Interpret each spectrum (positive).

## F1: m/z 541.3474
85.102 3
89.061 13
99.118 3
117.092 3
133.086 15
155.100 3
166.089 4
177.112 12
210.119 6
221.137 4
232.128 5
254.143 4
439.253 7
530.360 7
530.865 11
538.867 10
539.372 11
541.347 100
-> Fragments with one fitting formula: 133.086 C6H13O3+, 89.061 C4H9O2+, 85.102 C6H13+. No confident formula. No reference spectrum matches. RT = 6.8 min

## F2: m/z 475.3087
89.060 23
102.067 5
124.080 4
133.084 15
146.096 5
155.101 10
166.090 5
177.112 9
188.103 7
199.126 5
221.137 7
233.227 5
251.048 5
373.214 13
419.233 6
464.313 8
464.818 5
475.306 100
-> Fragments with one fitting formula: 146.096 C10H12N+, 89.060 C4H9O2+. No confident formula. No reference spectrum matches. RT = 6.8 min

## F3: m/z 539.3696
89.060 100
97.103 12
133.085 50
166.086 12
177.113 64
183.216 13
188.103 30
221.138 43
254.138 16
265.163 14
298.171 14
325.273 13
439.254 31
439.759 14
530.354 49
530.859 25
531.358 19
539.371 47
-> Fragments with one fitting formula: 89.060 C4H9O2+. No confident formula. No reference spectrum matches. RT = 6.8 min

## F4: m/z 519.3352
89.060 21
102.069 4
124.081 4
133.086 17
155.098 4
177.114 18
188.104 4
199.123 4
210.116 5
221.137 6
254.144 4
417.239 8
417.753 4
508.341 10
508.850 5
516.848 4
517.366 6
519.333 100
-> Fragments with one fitting formula: 133.086 C6H13O3+, 89.060 C4H9O2+. No confident formula. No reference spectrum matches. RT = 6.8 min

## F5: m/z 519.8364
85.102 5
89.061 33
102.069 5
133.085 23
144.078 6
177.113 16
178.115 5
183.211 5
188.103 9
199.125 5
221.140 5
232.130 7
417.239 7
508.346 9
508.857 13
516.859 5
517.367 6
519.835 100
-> No confident formula. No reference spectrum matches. RT = 6.8 min

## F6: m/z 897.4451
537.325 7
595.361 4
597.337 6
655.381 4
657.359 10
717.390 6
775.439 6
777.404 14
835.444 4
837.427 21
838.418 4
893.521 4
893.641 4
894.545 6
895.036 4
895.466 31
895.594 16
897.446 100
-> Losses from the precursor: C2H4O2 to 837.427. No confident formula. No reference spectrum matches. RT = 6.8 min

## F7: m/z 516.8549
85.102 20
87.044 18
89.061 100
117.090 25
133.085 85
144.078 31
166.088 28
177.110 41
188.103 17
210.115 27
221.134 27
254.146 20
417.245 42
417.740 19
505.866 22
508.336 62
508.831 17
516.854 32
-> Fragments with one fitting formula: 87.044 C4H7O2+. No confident formula. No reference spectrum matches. RT = 6.8 min

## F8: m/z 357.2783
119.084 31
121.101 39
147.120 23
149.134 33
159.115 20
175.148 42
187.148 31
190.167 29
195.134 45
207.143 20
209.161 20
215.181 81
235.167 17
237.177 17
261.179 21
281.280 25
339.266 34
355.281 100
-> Losses from the precursor: H2O to 339.266. Fragments with one fitting formula: 121.101 C9H13+. No confident formula. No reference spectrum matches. RT = 6.8 min

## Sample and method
Organism: Homo sapiens
Acquired on: maXis impact HD
Run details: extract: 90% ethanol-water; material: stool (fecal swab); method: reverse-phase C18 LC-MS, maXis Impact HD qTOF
Study: American Gut Phase 1 - Metabolomics
